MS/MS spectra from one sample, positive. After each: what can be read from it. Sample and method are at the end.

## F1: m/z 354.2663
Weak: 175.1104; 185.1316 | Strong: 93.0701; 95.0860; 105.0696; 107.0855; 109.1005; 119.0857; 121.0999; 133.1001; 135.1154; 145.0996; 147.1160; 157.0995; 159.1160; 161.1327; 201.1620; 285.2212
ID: Likely formula C20H32O4 ([M+NH4]+, ion C20H36NO4+). RT = 5.4 min.
Peak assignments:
93.0701: C7H9+
95.0860: C7H11+
105.0696: C8H9+
107.0855: C8H11+
109.1005: C8H13+
119.0857: C9H11+
147.1160: C11H15+
159.1160: C12H15+
185.1316: C14H17+

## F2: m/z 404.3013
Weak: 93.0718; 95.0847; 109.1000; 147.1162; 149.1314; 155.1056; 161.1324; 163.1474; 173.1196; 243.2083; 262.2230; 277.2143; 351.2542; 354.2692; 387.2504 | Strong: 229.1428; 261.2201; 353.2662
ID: Low-mass fragments fit 147.1162 C11H15+, 95.0847 C7H11+. No formula scored well. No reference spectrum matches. RT = 5.4 min

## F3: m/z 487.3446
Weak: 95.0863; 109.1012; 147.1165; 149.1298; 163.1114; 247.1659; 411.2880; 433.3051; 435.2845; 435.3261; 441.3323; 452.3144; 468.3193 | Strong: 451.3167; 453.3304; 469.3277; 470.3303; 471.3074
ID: Low-mass fragments fit 109.1012 C8H13+, 95.0863 C7H11+. No formula scored well. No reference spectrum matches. RT = 5.1 min

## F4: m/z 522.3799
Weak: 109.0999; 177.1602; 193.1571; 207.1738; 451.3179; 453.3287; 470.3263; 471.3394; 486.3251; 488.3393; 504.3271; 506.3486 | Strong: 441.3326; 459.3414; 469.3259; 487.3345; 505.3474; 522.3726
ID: Ion formula C30H52NO6+; adduct and structure open. This scan alone may not settle the call. Much of the strong signal is not assigned to this ion. RT = 5.2 min

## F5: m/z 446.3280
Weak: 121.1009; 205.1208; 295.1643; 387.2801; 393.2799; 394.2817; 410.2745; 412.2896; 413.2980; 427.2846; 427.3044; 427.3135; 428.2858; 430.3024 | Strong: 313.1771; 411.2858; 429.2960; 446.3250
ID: Best ion formula, uncertain: C27H44NO4+. Another ion of the same compound would help confirm this. RT = 5.3 min

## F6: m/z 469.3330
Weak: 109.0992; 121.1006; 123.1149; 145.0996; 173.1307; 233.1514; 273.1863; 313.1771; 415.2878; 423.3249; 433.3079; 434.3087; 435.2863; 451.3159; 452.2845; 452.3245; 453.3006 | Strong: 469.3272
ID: Neutral losses: 2 H2O to 433.3079, CH2O2 to 423.3249. No formula scored well. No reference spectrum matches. RT = 5.2 min

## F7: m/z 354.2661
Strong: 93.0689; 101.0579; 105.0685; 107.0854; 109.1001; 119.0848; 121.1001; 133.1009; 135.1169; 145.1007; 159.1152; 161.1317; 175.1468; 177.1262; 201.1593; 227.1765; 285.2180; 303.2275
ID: Best ion formula, uncertain: C20H36NO4+. This scan alone may not settle the call. RT = 5.1 min

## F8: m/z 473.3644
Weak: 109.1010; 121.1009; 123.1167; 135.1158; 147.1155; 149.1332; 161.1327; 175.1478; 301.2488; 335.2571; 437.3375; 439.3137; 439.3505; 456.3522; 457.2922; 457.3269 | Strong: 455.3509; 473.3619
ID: Likely formula C30H48O4 ([M+H]+, ion C30H49O4+). RT = 5.5 min.
Peak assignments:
109.1010: C8H13+
335.2571: C21H35O3+
455.3509: C30H47O3+
473.3619: C30H49O4+ (precursor)

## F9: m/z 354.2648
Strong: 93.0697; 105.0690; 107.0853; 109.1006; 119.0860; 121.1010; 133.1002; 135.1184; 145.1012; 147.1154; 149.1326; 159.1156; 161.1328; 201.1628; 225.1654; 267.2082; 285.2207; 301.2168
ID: Likely formula C20H32O4 ([M+NH4]+, ion C20H36NO4+). RT = 5.4 min

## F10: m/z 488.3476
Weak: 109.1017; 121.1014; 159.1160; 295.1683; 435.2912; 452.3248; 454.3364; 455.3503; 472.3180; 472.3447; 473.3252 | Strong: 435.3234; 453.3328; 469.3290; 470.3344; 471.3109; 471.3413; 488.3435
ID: Best ion formula, uncertain: C30H47O5+. What was isolated is the M+1 isotope of that ion. RT = 5.5 min

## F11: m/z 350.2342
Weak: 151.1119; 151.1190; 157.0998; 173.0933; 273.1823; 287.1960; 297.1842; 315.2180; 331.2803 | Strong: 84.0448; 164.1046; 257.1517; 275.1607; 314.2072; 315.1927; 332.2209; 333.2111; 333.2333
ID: Ion formula C20H32NO4+; adduct and structure open. RT = 5.0 min

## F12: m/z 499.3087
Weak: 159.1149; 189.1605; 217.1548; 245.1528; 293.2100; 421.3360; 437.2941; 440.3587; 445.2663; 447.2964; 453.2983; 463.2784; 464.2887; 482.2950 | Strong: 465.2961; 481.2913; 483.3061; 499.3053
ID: Best ion formula, uncertain: C30H43O6+. RT = 5.1 min

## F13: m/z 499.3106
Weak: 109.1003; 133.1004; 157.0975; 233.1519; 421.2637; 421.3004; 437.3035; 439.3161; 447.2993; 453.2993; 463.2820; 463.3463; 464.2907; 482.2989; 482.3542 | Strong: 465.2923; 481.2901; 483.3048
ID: Low-mass fragments fit 109.1003 C8H13+. No formula scored well. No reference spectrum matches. RT = 5.3 min

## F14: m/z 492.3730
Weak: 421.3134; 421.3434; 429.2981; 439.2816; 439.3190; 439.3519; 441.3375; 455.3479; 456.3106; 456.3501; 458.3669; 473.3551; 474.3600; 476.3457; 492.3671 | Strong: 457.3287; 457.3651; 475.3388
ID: Neutral losses: H2O to 474.3600, 2 H2O to 456.3501. No formula scored well. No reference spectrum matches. RT = 5.4 min

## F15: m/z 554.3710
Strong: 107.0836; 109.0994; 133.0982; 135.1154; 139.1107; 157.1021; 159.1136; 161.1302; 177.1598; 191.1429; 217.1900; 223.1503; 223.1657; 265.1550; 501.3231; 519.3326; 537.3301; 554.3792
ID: Neutral losses: H2O + NH3 to 519.3326. Low-mass fragments fit 157.1021 C12H13+. No formula scored well. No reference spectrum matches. RT = 5.2 min

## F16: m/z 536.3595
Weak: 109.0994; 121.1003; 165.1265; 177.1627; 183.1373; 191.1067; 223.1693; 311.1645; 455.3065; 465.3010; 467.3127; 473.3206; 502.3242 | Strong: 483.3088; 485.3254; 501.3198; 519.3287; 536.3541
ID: Neutral losses: NH3 to 519.3287, H2O + NH3 to 501.3198. No formula scored well. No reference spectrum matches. RT = 5.4 min

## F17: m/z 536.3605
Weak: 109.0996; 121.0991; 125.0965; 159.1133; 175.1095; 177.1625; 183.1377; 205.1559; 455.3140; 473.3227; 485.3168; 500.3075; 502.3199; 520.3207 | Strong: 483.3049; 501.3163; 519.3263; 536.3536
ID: Best ion formula, uncertain: C30H50NO7+. RT = 5.1 min

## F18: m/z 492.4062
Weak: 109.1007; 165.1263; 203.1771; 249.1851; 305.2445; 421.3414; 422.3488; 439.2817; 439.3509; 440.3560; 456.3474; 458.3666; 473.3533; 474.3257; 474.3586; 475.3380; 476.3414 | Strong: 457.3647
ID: Best ion formula, uncertain: C30H54NO4+. This spectrum alone may not be enough to confirm it. RT = 5.1 min

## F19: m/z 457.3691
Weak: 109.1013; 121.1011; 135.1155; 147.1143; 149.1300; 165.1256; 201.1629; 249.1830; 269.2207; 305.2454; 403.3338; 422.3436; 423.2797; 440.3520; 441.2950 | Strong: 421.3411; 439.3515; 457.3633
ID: Neutral losses: 3 H2O to 403.3338. Low-mass fragments fit 109.1013 C8H13+. No formula scored well. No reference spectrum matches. RT = 5.2 min

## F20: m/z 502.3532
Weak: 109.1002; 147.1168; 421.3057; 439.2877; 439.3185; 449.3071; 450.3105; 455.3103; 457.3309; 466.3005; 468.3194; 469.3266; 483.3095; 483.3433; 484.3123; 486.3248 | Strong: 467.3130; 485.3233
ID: Likely formula C30H44O5 ([M+NH4]+, ion C30H48NO5+). RT = 5.4 min.
Peak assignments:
109.1002: C8H13+
147.1168: C11H15+
439.3185: C29H43O3+
449.3071: C30H41O3+
457.3309: C29H45O4+
467.3130: C30H43O4+
485.3233: C30H45O5+

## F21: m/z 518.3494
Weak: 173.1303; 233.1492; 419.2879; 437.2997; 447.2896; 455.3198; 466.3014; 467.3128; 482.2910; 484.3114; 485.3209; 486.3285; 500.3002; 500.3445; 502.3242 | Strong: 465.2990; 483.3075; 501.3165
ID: Best ion formula, uncertain: C30H48NO6+. Another ion of the same compound would help confirm this. RT = 5.2 min.
Peak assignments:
447.2896: C30H39O3+
465.2990: C30H41O4+
483.3075: C30H43O5+

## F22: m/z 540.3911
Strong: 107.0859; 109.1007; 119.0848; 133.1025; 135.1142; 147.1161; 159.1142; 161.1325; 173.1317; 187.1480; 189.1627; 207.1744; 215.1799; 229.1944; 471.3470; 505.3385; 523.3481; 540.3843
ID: Low-mass fragments fit 173.1317 C13H17+, 147.1161 C11H15+, 119.0848 C9H11+, 109.1007 C8H13+, 107.0859 C8H11+. No formula scored well. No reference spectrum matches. RT = 5.4 min

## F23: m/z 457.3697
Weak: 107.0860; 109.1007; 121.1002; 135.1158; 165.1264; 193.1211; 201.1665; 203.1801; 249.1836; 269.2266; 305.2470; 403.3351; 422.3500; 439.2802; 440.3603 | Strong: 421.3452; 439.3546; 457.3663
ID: Likely formula C30H48O3 ([M+H]+, ion C30H49O3+). RT = 5.5 min.
Peak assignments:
107.0860: C8H11+
109.1007: C8H13+
165.1264: C11H17O+
193.1211: C12H17O2+
249.1836: C16H25O2+
269.2266: C20H29+
305.2470: C20H33O2+
403.3351: C30H43+
421.3452: C30H45O+
439.3546: C30H47O2+
457.3663: C30H49O3+ (precursor)

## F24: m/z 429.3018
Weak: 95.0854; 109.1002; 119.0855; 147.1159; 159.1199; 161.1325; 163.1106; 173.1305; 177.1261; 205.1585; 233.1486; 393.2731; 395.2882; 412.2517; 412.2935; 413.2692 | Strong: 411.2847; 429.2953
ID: Low-mass fragments fit 147.1159 C11H15+, 119.0855 C9H11+, 95.0854 C7H11+. No formula scored well. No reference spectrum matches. RT = 5.1 min

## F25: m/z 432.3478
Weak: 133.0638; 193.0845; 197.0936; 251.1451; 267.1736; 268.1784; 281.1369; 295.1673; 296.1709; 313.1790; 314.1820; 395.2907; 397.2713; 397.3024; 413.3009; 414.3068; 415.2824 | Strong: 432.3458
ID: No formula scored well. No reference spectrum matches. RT = 5.4 min

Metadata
Source given for the study: eudicotyledons
Mass spectrometer: Maxis II q-TOF
Preparation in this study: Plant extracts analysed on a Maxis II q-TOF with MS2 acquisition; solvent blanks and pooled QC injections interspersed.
Study: Various plant parts
Tags: Euphorbia, LC-MS
